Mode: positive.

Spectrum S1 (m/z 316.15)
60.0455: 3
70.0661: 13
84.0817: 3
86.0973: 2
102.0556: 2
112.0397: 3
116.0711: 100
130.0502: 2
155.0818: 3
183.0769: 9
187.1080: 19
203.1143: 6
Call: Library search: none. Formula: undetermined. By mass alone: 116.0711 C5H10NO2+, 70.0661 C4H8N+. Eluted at 6.3 min.

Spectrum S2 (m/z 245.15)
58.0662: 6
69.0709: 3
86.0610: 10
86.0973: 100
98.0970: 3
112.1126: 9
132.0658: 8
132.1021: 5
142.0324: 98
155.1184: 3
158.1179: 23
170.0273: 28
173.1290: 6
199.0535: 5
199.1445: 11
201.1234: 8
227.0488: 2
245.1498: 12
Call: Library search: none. Formula: undetermined. By mass alone: 132.0658 C5H10NO3+, 112.1126 C7H14N+, 86.0973 C5H12N+, 86.0610 C4H8NO+, 58.0662 C3H8N+. Eluted at 6.3 min.

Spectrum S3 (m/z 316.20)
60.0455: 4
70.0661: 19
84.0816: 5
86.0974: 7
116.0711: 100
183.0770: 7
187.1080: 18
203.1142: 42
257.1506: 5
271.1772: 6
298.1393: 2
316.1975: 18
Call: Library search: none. Formula: undetermined. By mass alone: 116.0711 C5H10NO2+, 86.0974 C5H12N+, 84.0816 C5H10N+, 70.0661 C4H8N+. Eluted at 6.3 min.

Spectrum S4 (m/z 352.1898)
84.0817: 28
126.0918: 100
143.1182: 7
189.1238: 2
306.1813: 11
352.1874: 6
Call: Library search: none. Formula: undetermined. By mass alone: 84.0817 C5H10N+. Eluted at 6.4 min.

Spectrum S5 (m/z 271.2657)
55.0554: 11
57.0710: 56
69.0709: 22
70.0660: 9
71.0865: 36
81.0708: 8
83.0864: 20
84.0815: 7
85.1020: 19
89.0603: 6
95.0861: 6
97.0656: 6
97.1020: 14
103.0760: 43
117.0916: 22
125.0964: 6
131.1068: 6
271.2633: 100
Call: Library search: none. Formula: undetermined. By mass alone: 97.1020 C7H13+, 89.0603 C4H9O2+, 85.1020 C6H13+, 83.0864 C6H11+, 71.0865 C5H11+, 70.0660 C4H8N+, 69.0709 C5H9+, 57.0710 C4H9+, 55.0554 C4H7+. Eluted at 6.3 min.

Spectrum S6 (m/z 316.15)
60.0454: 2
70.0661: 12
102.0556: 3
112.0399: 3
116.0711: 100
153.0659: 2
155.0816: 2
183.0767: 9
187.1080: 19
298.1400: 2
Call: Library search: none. Formula: undetermined. By mass alone: 116.0711 C5H10NO2+, 70.0661 C4H8N+. Eluted at 6.4 min.

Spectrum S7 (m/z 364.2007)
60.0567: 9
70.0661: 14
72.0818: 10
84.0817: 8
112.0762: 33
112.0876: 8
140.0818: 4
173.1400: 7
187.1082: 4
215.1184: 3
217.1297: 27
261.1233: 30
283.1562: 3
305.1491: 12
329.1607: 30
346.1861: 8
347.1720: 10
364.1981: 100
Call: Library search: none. Formula: undetermined. By mass alone: 84.0817 C5H10N+, 72.0818 C4H10N+, 70.0661 C4H8N+. Eluted at 6.3 min.

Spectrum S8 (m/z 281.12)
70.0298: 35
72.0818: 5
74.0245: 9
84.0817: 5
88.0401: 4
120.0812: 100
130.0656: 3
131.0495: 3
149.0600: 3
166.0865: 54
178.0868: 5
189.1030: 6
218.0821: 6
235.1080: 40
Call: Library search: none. Formula: undetermined. By mass alone: 74.0245 C2H4NO2+, 72.0818 C4H10N+, 70.0298 C3H4NO+. Eluted at 6.4 min.

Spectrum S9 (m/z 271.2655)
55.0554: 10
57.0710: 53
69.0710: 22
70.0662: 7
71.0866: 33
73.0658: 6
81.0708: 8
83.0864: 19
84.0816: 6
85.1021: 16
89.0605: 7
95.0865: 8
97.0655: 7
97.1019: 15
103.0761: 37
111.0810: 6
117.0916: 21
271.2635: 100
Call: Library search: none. Formula: undetermined. By mass alone: 97.1019 C7H13+, 89.0605 C4H9O2+, 85.1021 C6H13+, 83.0864 C6H11+, 71.0866 C5H11+, 70.0662 C4H8N+, 69.0710 C5H9+, 57.0710 C4H9+, 55.0554 C4H7+. Eluted at 6.3 min.

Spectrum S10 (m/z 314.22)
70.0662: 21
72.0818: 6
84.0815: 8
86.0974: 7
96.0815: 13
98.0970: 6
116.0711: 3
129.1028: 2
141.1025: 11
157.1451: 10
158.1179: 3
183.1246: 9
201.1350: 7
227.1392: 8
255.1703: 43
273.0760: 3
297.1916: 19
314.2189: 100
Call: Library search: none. Formula: undetermined. By mass alone: 98.0970 C6H12N+, 96.0815 C6H10N+, 86.0974 C5H12N+, 84.0815 C5H10N+, 72.0818 C4H10N+, 70.0662 C4H8N+. Eluted at 6.4 min.

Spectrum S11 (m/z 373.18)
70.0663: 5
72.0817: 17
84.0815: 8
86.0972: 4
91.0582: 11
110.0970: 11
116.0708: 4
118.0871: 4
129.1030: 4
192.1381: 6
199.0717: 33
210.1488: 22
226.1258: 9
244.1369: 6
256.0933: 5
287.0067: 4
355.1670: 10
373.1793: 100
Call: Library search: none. Formula: undetermined. By mass alone: 118.0871 C5H12NO2+, 116.0708 C5H10NO2+, 86.0972 C5H12N+, 84.0815 C5H10N+, 72.0817 C4H10N+, 70.0663 C4H8N+. Eluted at 6.3 min.

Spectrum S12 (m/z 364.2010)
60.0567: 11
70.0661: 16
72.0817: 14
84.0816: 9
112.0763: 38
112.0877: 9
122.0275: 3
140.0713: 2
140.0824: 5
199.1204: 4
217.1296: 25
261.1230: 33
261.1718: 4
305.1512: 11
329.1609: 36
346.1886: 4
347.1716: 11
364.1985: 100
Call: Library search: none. Formula: undetermined. By mass alone: 84.0816 C5H10N+, 72.0817 C4H10N+, 70.0661 C4H8N+. Eluted at 6.3 min.

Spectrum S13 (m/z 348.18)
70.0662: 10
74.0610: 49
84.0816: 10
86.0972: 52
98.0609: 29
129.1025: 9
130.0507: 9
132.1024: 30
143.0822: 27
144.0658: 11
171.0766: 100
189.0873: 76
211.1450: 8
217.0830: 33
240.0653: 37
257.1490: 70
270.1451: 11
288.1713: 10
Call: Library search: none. Formula: undetermined. By mass alone: 86.0972 C5H12N+, 84.0816 C5H10N+, 74.0610 C3H8NO+, 70.0662 C4H8N+. Eluted at 6.3 min.

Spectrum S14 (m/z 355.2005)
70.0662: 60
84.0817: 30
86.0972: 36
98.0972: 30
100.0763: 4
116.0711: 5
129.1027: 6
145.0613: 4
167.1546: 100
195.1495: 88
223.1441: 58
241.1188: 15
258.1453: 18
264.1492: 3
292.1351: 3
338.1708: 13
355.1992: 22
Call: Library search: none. Formula: undetermined. By mass alone: 98.0972 C6H12N+, 86.0972 C5H12N+, 84.0817 C5H10N+, 70.0662 C4H8N+. Eluted at 6.3 min.

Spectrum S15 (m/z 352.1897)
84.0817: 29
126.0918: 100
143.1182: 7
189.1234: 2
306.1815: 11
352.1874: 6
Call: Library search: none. Formula: undetermined. By mass alone: 84.0817 C5H10N+. Eluted at 6.4 min.

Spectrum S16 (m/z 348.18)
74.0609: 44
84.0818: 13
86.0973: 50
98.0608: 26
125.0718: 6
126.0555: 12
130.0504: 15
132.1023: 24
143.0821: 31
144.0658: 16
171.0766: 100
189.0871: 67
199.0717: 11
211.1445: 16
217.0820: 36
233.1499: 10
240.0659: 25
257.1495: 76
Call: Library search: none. Formula: undetermined. By mass alone: 86.0973 C5H12N+, 84.0818 C5H10N+, 74.0609 C3H8NO+. Eluted at 6.3 min.

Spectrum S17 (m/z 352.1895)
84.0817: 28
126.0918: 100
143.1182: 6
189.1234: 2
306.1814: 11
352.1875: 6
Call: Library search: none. Formula: undetermined. By mass alone: 84.0817 C5H10N+. Eluted at 6.3 min.

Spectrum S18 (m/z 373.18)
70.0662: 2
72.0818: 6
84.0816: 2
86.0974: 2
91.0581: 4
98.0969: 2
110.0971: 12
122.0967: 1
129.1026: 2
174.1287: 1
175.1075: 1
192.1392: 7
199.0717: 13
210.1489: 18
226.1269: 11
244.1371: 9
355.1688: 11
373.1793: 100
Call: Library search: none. Formula: undetermined. By mass alone: 98.0969 C6H12N+, 86.0974 C5H12N+, 84.0816 C5H10N+, 72.0818 C4H10N+, 70.0662 C4H8N+. Eluted at 6.3 min.

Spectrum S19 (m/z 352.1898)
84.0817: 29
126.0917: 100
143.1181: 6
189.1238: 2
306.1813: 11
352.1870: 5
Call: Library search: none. Formula: undetermined. By mass alone: 84.0817 C5H10N+. Eluted at 6.3 min.

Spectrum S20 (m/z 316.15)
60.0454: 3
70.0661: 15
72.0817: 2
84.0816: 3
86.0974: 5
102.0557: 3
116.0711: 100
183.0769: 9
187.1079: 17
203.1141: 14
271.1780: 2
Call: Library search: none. Formula: undetermined. By mass alone: 116.0711 C5H10NO2+, 70.0661 C4H8N+. Eluted at 6.3 min.

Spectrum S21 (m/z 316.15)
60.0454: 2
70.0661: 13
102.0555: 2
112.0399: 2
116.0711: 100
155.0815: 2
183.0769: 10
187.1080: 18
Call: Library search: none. Formula: undetermined. By mass alone: 116.0711 C5H10NO2+, 70.0661 C4H8N+. Eluted at 6.4 min.

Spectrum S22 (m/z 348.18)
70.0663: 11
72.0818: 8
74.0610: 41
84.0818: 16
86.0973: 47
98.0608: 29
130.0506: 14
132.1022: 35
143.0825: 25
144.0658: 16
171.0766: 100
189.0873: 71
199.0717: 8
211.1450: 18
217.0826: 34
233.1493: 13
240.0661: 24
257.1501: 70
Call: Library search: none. Formula: undetermined. By mass alone: 86.0973 C5H12N+, 84.0818 C5H10N+, 74.0610 C3H8NO+, 72.0818 C4H10N+, 70.0663 C4H8N+. Eluted at 6.3 min.

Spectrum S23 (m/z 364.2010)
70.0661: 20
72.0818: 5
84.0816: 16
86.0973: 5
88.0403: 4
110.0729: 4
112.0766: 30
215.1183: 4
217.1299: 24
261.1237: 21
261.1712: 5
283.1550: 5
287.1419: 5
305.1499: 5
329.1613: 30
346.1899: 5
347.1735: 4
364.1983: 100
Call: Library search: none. Formula: undetermined. By mass alone: 88.0403 C3H6NO2+, 86.0973 C5H12N+, 84.0816 C5H10N+, 72.0818 C4H10N+, 70.0661 C4H8N+. Eluted at 6.3 min.

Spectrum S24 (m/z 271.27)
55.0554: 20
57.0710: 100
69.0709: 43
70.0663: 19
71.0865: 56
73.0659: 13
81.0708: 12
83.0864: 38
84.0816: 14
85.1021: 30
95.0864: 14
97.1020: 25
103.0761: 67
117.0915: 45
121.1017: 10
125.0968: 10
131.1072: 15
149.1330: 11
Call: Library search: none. Formula: undetermined. By mass alone: 71.0865 C5H11+, 70.0663 C4H8N+, 69.0709 C5H9+, 57.0710 C4H9+, 55.0554 C4H7+. Eluted at 6.4 min.

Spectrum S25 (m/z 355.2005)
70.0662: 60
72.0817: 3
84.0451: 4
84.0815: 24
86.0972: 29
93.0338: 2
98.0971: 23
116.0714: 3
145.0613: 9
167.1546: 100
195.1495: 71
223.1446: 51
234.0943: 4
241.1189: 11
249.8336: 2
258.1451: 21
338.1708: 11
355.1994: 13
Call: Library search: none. Formula: undetermined. By mass alone: 98.0971 C6H12N+, 86.0972 C5H12N+, 84.0815 C5H10N+, 70.0662 C4H8N+. Eluted at 6.3 min.

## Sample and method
Organism: Streptomyces coelicolor
Instrument: Diones UltiMate 3000
Preparation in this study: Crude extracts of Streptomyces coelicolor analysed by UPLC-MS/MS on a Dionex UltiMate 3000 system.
Project: Streptomyces data August 2019
